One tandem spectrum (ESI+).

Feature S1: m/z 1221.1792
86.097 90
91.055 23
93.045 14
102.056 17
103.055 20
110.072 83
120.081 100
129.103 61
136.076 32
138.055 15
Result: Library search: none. No confident formula. Small ions: 120.081 C8H10N+, 110.072 C5H8N3+, 103.055 C8H7+, 102.056 C4H8NO2+, 93.045 C5H5N2+, 91.055 C7H7+, 86.097 C5H12N+. Often a marker: 120.081 (phenylalanine immonium), 110.072 (histidine immonium), 91.055 (benzyl or tropylium); isomers are possible. Retention time: 155 s.

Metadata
Organism or sample type: Mus musculus
MS platform: Q Exactive Plus
Study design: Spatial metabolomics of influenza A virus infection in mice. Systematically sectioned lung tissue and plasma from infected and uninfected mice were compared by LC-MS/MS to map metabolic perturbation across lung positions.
Sample metadata: latitude and longitude as deposited: 35.19 N, 97.44 W; extract: methanol-water then dichloromethane-methanol; health: healthy; method: C8 reverse phase, positive polarity, ddMS2, Q Exactive Plus; material: lung tissue; treatment: uninfected control
Data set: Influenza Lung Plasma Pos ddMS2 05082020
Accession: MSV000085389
